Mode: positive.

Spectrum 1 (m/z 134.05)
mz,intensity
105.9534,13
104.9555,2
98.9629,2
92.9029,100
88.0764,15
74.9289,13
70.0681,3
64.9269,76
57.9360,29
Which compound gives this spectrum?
Likely inorganic or metal-containing ion. Elutes at 1143 s.

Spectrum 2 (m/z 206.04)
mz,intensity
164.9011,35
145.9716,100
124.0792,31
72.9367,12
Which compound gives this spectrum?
Likely inorganic or metal-containing ion. A better scan would help confirm this. Elutes at 1143 s.

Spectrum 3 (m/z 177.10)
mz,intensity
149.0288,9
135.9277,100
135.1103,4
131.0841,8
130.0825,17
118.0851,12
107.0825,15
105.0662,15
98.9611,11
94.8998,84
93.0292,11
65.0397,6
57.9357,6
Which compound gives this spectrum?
Likely inorganic or metal-containing ion. A better scan would help confirm this. The spectrum may be mixed. Elutes at 1144 s.

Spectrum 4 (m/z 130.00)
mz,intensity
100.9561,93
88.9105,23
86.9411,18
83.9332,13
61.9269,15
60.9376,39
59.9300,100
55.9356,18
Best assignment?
Likely inorganic or metal-containing ion. Elutes at 1145 s.

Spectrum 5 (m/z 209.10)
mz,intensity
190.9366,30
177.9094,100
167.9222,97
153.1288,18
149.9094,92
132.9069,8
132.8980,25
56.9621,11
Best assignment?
Likely inorganic or metal-containing ion. Elutes at 1145 s.

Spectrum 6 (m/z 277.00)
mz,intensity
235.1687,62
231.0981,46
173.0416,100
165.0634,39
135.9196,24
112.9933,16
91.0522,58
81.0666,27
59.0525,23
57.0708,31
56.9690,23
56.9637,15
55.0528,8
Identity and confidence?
Likely inorganic or metal-containing ion. A better scan would help confirm this. Elutes at 1144 s.

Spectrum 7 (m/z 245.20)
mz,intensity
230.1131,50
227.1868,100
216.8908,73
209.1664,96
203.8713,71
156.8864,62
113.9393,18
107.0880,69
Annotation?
Likely inorganic or metal-containing ion. A better scan would help confirm this. Elutes at 1145 s.

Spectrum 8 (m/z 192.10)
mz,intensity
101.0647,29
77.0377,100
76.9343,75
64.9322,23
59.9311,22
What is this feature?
Likely inorganic or metal-containing ion. A better scan would help confirm this. Elutes at 1144 s.

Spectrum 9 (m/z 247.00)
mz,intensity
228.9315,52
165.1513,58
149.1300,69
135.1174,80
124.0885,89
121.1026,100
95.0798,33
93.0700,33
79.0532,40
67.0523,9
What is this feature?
Likely inorganic or metal-containing ion. A better scan would help confirm this. Elutes at 1145 s.

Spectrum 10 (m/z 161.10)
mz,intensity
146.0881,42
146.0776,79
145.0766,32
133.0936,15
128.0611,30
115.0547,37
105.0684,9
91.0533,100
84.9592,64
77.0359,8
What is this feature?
Likely inorganic or metal-containing ion. A better scan would help confirm this. Elutes at 1144 s.

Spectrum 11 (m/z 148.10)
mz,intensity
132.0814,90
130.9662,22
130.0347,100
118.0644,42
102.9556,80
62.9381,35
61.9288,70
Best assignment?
Likely inorganic or metal-containing ion. A better scan would help confirm this. Elutes at 1144 s.

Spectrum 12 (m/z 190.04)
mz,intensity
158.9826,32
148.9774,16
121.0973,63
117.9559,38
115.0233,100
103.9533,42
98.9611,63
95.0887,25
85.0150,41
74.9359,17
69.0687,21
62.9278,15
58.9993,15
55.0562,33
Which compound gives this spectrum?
Likely inorganic or metal-containing ion. A better scan would help confirm this. Elutes at 1146 s.

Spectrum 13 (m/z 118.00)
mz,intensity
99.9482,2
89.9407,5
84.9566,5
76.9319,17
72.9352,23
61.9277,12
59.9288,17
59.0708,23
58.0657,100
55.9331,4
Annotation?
Likely inorganic or metal-containing ion. A better scan would help confirm this. Elutes at 1144 s.

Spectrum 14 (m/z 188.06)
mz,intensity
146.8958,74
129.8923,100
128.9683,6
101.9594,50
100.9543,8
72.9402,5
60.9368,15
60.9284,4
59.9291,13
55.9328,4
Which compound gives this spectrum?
Likely inorganic or metal-containing ion. Elutes at 1146 s.

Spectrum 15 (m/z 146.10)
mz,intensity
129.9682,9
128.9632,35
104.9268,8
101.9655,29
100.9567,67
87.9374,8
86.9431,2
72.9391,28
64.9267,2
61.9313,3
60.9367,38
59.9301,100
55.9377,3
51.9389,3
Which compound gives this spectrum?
Likely inorganic or metal-containing ion. Elutes at 1144 s.

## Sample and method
Organism: Mus musculus
Instrument: ABI Sciex 5600 TripleTOF
Material: serum
Genotype: wild type
Treatment: untreated control
This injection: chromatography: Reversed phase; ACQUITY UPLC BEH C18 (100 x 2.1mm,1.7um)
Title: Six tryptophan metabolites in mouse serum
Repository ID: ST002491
